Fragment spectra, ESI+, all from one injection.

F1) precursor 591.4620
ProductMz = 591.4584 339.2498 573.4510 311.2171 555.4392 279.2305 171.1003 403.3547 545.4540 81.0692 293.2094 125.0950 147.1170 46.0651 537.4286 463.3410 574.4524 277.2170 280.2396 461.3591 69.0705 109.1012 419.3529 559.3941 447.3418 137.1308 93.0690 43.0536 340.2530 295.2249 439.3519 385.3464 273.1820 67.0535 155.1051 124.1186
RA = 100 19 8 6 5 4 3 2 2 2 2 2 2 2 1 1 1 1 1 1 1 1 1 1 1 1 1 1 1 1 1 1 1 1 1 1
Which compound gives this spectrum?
Mass differences fit 2 H2O to 555.4392, CH2O2 to 545.4540. By mass alone: 147.1170 C11H15+, 109.1012 C8H13+, 46.0651 C2H8N+. No confident formula. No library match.

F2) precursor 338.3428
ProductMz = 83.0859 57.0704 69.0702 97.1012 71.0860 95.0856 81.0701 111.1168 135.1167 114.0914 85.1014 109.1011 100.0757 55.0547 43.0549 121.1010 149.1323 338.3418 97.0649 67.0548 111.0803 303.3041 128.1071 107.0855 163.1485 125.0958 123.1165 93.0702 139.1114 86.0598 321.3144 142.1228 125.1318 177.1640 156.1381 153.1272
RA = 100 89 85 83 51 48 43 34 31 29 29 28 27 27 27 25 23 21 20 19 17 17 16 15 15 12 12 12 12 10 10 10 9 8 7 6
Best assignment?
Likely formula C22H43NO ([M+H]+, ion C22H44NO+). Likely class: Fatty Acyls. Confidence 0.93.
Peaks:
- 43.0549 C3H7+
- 55.0547 C4H7+
- 57.0704 C4H9+
- 67.0548 C5H7+
- 69.0702 C5H9+
- 71.0860 C5H11+
- 81.0701 C6H9+
- 83.0859 C6H11+
- 85.1014 C6H13+
- 86.0598 C4H8NO+
- 93.0702 C7H9+
- 95.0856 C7H11+
- 97.0649 C6H9O+
- 97.1012 C7H13+
- 100.0757 C5H10NO+
- 107.0855 C8H11+
- 109.1011 C8H13+
- 111.0803 C7H11O+
- 111.1168 C8H15+
- 114.0914 C6H12NO+
- 121.1010 C9H13+
- 123.1165 C9H15+
- 125.0958 C8H13O+
- 125.1318 C9H17+
- 128.1071 C7H14NO+
- 135.1167 C10H15+
- 139.1114 C9H15O+ (loss of C13H29N)
- 142.1228 C8H16NO+ (loss of C14H28)
- 149.1323 C11H17+ (loss of C11H27NO)
- 153.1272 C10H17O+ (loss of C12H27N)
- 156.1381 C9H18NO+ (loss of C13H26)
- 163.1485 C12H19+ (loss of C10H25NO)
- 177.1640 C13H21+ (loss of C9H23NO)
- 303.3041 C22H39+ (loss of H2O + NH3)
- 321.3144 C22H41O+ (loss of NH3)
- 338.3418 C22H44NO+ (precursor)

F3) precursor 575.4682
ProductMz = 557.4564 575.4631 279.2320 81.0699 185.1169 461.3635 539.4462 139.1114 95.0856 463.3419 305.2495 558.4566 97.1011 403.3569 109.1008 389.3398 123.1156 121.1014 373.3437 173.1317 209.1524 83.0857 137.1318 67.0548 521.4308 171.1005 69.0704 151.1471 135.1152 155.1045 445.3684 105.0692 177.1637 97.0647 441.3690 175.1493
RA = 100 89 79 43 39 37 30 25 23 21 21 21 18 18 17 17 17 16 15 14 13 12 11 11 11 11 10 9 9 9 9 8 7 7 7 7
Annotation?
Best ion formula, uncertain: C36H63O5+. This spectrum alone may not be enough to confirm it. Confidence 0.77.
Peaks:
- 67.0548 C5H7+
- 69.0704 C5H9+
- 81.0699 C6H9+
- 83.0857 C6H11+
- 95.0856 C7H11+
- 97.0647 C6H9O+
- 97.1011 C7H13+
- 105.0692 C8H9+
- 109.1008 C8H13+
- 121.1014 C9H13+
- 137.1318 C10H17+
- 139.1114 C9H15O+
- 151.1471 C11H19+
- 171.1005 C9H15O3+
- 173.1317 C13H17+
- 177.1637 C13H21+
- 185.1169 C10H17O3+
- 279.2320 C18H31O2+
- 389.3398 C26H45O2+ (loss of C10H18O3)
- 403.3569 C27H47O2+ (loss of C9H16O3)
- 445.3684 C29H49O3+ (loss of C7H14O2)
- 461.3635 C29H49O4+ (loss of C7H14O)
- 463.3419 C28H47O5+ (loss of C8H16)
- 539.4462 C36H59O3+ (loss of 2 H2O)
- 557.4564 C36H61O4+ (loss of H2O)
- 575.4631 C36H63O5+ (precursor)

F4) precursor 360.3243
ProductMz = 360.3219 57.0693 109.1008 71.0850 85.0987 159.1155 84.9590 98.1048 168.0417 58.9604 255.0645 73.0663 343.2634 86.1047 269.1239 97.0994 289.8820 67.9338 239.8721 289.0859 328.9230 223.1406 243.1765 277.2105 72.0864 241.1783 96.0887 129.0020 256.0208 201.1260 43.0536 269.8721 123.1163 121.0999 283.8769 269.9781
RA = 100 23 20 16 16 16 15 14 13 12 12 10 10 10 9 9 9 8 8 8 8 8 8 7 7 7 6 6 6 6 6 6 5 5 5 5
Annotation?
Ion formula C22H43NNaO+; adduct and structure open. This ion alone may not settle the call.

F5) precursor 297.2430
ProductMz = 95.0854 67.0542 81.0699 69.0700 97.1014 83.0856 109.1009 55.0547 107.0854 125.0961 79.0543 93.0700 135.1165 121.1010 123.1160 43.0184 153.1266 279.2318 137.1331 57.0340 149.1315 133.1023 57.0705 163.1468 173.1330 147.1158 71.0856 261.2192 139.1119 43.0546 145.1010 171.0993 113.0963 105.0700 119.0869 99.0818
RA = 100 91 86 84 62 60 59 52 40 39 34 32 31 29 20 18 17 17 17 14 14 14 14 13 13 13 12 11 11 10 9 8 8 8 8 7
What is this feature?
A weak lead: FA 18:1;O2, C18H34O4, [M+H-H2O]+. Confidence 0.53.
Peaks:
- 43.0184 C2H3O+
- 43.0546 C3H7+
- 55.0547 C4H7+
- 57.0340 C3H5O+
- 57.0705 C4H9+
- 67.0542 C5H7+
- 69.0700 C5H9+
- 71.0856 C5H11+
- 79.0543 C6H7+
- 81.0699 C6H9+
- 83.0856 C6H11+
- 93.0700 C7H9+
- 95.0854 C7H11+
- 97.1014 C7H13+
- 105.0700 C8H9+ (loss of C10H24O3)
- 107.0854 C8H11+ (loss of C10H22O3)
- 109.1009 C8H13+ (loss of C10H20O3)
- 113.0963 C7H13O+ (loss of C11H20O2)
- 121.1010 C9H13+ (loss of C9H20O3)
- 123.1160 C9H15+ (loss of C9H18O3)
- 125.0961 C8H13O+ (loss of C10H20O2)
- 135.1165 C10H15+ (loss of C8H18O3)
- 137.1331 C10H17+ (loss of C8H16O3)
- 139.1119 C9H15O+ (loss of C9H18O2)
- 145.1010 C11H13+ (loss of C7H20O3)
- 147.1158 C11H15+ (loss of C7H18O3)
- 149.1315 C11H17+ (loss of C7H16O3)
- 153.1266 C10H17O+ (loss of C8H16O2)
- 279.2318 C18H31O2+ (loss of H2O)

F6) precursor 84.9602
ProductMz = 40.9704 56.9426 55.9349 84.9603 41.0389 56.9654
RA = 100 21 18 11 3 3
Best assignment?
Reads as inorganic or metal-containing ion. Confidence 0.80.

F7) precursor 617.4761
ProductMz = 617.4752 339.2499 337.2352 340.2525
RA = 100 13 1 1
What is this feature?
Best ion formula, uncertain: C36H66NaO6+. Confidence 0.83.
Peaks:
- 337.2352 C18H34NaO4+
- 339.2499 C18H36NaO4+
- 617.4752 C36H66NaO6+ (precursor)

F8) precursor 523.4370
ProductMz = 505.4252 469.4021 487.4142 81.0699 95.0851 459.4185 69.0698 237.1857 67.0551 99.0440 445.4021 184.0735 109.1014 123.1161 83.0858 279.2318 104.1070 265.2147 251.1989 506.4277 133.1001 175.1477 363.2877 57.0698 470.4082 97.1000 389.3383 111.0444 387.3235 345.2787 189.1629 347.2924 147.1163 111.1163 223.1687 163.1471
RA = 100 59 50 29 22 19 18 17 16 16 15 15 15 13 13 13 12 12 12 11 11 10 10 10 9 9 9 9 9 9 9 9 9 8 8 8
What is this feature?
Best ion formula, uncertain: C32H59O5+. A better scan would help confirm this. Confidence 0.69.
Peaks:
- 57.0698 C4H9+
- 67.0551 C5H7+
- 69.0698 C5H9+
- 81.0699 C6H9+
- 83.0858 C6H11+
- 95.0851 C7H11+
- 99.0440 C5H7O2+
- 109.1014 C8H13+
- 111.0444 C6H7O2+
- 111.1163 C8H15+
- 123.1161 C9H15+
- 133.1001 C10H13+
- 147.1163 C11H15+
- 163.1471 C12H19+
- 175.1477 C13H19+
- 184.0735 C9H12O4+•
- 189.1629 C14H21+
- 223.1687 C14H23O2+
- 279.2318 C18H31O2+
- 459.4185 C31H55O2+ (loss of CH2O2 + H2O)
- 487.4142 C32H55O3+ (loss of 2 H2O)
- 505.4252 C32H57O4+ (loss of H2O)

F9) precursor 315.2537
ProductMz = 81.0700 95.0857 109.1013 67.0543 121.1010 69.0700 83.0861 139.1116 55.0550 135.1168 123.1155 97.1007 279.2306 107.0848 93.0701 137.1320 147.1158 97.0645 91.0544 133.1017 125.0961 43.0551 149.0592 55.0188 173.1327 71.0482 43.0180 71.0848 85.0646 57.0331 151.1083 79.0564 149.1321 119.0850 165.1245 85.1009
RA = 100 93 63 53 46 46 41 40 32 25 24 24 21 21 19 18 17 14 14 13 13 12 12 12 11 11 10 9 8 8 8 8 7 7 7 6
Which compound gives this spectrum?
A weak lead: FA 18:1;O2, C18H34O4, [M+H]+. Confidence 0.53.
Peaks:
- 43.0180 C2H3O+
- 43.0551 C3H7+
- 55.0188 C3H3O+
- 55.0550 C4H7+
- 57.0331 C3H5O+
- 67.0543 C5H7+
- 69.0700 C5H9+
- 71.0482 C4H7O+
- 71.0848 C5H11+
- 81.0700 C6H9+
- 83.0861 C6H11+
- 85.0646 C5H9O+
- 85.1009 C6H13+
- 91.0544 C7H7+
- 93.0701 C7H9+
- 95.0857 C7H11+
- 97.0645 C6H9O+
- 97.1007 C7H13+
- 107.0848 C8H11+
- 109.1013 C8H13+
- 119.0850 C9H11+ (loss of C9H24O4)
- 121.1010 C9H13+ (loss of C9H22O4)
- 125.0961 C8H13O+ (loss of C10H22O3)
- 133.1017 C10H13+ (loss of C8H22O4)
- 135.1168 C10H15+ (loss of C8H20O4)
- 137.1320 C10H17+ (loss of C8H18O4)
- 139.1116 C9H15O+ (loss of C9H20O3)
- 147.1158 C11H15+ (loss of C7H20O4)
- 149.1321 C11H17+ (loss of C7H18O4)
- 173.1327 C13H17+ (loss of C5H18O4)

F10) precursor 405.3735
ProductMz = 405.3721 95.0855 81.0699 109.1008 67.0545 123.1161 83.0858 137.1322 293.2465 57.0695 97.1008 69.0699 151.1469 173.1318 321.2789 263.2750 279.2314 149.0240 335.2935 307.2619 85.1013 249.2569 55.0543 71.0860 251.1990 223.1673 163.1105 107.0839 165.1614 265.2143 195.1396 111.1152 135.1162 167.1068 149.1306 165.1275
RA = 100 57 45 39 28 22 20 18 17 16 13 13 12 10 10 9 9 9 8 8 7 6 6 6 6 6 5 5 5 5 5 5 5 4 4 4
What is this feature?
Likely formula C27H48O2 ([M+H]+, ion C27H49O2+). Likely class: Fatty Acyls. Confidence 0.87.
Peaks:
- 55.0543 C4H7+
- 57.0695 C4H9+
- 67.0545 C5H7+
- 69.0699 C5H9+
- 71.0860 C5H11+
- 81.0699 C6H9+
- 83.0858 C6H11+
- 85.1013 C6H13+
- 95.0855 C7H11+
- 97.1008 C7H13+
- 109.1008 C8H13+
- 123.1161 C9H15+
- 135.1162 C10H15+
- 137.1322 C10H17+
- 165.1275 C11H17O+
- 167.1068 C10H15O2+
- 173.1318 C13H17+
- 249.2569 C18H33+ (loss of C9H16O2)
- 279.2314 C18H31O2+ (loss of C9H18)
- 293.2465 C19H33O2+ (loss of C8H16)
- 321.2789 C21H37O2+ (loss of C6H12)
- 335.2935 C22H39O2+ (loss of C5H10)
- 405.3721 C27H49O2+ (precursor)

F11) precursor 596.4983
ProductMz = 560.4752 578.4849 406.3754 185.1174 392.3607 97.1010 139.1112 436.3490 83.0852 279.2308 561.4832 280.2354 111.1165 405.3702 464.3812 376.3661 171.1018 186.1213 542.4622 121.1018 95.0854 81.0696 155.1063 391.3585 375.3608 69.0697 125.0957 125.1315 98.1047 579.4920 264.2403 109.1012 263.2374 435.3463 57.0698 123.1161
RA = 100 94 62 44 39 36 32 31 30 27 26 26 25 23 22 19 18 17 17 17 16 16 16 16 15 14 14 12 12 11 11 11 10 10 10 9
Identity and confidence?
Mass differences fit H2O to 578.4849, 2 H2O to 560.4752. By mass alone: 171.1018 C9H15O3+, 155.1063 C9H15O2+, 139.1112 C9H15O+, 125.0957 C8H13O+, 111.1165 C8H15+, 109.1012 C8H13+, 97.1010 C7H13+, 95.0854 C7H11+, 83.0852 C6H11+, 81.0696 C6H9+, 69.0697 C5H9+, 57.0698 C4H9+. No confident formula. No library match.

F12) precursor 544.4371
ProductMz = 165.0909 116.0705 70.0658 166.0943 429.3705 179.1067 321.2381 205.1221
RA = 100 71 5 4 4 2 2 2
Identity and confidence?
Likely formula C34H57NO4 ([M+H]+, ion C34H58NO4+). Likely class: Prenol lipids. Confidence 0.88.
Peaks:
- 70.0658 C4H8N+
- 116.0705 C5H10NO2+
- 165.0909 C10H13O2+

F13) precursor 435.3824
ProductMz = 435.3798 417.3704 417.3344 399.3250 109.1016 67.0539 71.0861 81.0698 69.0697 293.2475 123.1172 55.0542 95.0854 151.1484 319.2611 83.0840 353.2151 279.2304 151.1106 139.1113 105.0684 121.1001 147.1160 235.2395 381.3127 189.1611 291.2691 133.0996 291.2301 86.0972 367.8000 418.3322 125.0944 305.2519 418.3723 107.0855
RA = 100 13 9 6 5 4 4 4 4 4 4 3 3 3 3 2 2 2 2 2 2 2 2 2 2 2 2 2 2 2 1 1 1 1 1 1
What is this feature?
Mass differences fit H2O to 417.3704. By mass alone: 151.1484 C11H19+, 139.1113 C9H15O+, 123.1172 C9H15+, 109.1016 C8H13+, 107.0855 C8H11+, 95.0854 C7H11+, 81.0698 C6H9+, 69.0697 C5H9+, 67.0539 C5H7+, 55.0542 C4H7+. No confident formula. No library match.

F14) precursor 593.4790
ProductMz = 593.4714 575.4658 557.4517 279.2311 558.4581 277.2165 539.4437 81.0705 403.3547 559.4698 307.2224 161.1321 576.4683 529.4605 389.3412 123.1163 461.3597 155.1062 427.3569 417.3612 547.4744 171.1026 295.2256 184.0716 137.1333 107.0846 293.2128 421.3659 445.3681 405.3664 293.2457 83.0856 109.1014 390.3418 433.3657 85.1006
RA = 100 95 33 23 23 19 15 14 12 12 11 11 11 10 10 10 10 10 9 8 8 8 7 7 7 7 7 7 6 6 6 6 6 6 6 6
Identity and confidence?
Mass differences fit H2O to 575.4658, CH2O2 + H2O to 529.4605. By mass alone: 161.1321 C12H17+, 155.1062 C9H15O2+, 123.1163 C9H15+, 109.1014 C8H13+, 83.0856 C6H11+. No confident formula. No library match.

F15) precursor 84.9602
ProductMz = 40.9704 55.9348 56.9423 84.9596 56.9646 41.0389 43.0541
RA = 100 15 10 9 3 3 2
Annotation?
Reads as inorganic or metal-containing ion. Confidence 0.80.

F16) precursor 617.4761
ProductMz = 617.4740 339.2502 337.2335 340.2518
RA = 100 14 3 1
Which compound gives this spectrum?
Best ion formula, uncertain: C36H66NaO6+. Confidence 0.84.
Peaks:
- 339.2502 C18H36NaO4+
- 617.4740 C36H66NaO6+ (precursor)

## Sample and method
Species: Homo sapiens
Instrument: 6545 Q-TOF LC/MS
Dose: 40 uL injection
Dataset: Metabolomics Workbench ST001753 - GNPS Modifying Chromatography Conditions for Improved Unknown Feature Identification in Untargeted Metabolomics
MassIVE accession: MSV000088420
